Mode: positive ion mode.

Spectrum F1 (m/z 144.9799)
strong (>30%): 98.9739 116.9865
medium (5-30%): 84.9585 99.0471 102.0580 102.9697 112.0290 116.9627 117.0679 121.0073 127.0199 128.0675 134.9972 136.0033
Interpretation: Likely inorganic or metal-containing ion. Estimated probability 0.80. tR 0.7 min.

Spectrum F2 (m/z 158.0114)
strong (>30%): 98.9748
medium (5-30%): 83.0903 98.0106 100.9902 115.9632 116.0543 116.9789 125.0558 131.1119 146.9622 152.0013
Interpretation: Best ion formula, uncertain: C2H8NO5S+. Another ion of the same compound would help confirm this. tR 5.6 min.

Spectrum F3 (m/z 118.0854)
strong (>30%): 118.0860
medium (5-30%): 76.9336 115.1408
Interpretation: Best ion formula, uncertain: C5H12NO2+. This scan alone may not settle the call. tR 13.2 min.

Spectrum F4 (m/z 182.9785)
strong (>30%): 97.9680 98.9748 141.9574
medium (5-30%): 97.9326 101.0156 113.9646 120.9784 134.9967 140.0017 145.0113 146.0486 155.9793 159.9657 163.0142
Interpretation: Likely inorganic or metal-containing ion. This scan alone may not settle the call. Estimated probability 0.76. tR 15.0 min.

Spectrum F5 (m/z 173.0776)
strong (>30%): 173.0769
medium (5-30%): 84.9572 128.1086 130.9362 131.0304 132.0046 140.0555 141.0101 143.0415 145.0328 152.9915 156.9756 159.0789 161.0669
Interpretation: Neutral losses: C3H6 to 131.0304. No confident formula. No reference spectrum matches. tR 6.9 min.

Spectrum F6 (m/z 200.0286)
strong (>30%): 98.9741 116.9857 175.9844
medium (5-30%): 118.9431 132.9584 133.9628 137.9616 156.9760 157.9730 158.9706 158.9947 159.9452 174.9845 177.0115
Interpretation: Likely inorganic or metal-containing ion. This scan alone may not settle the call. Estimated probability 0.78. tR 15.0 min.

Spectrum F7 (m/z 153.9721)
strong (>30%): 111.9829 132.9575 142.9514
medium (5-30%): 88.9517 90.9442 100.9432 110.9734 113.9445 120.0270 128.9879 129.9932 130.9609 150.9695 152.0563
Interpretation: Likely inorganic or metal-containing ion. Estimated probability 0.80. tR 15.0 min.

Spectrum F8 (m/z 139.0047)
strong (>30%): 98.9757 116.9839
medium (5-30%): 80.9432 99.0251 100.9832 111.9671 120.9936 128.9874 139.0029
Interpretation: Neutral losses: H2O to 120.9936. Best ion formula, uncertain: C3H7O4S+. This scan alone may not settle the call. tR 2.1 min.

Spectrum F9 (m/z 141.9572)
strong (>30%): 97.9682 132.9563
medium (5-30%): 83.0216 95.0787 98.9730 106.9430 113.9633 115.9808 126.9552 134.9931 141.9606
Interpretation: Likely inorganic or metal-containing ion. Estimated probability 0.80. tR 0.7 min.

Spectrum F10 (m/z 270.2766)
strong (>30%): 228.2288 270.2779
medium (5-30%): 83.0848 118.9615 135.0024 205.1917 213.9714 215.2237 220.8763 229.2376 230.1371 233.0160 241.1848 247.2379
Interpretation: Neutral losses: C3H6 to 228.2288. Best ion formula, uncertain: C17H36NO+. This scan alone may not settle the call. Some main peaks are unassigned, so the spectrum may be mixed. tR 10.4 min.

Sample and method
Acquired on: maXis
This injection: run type: blank
Dataset: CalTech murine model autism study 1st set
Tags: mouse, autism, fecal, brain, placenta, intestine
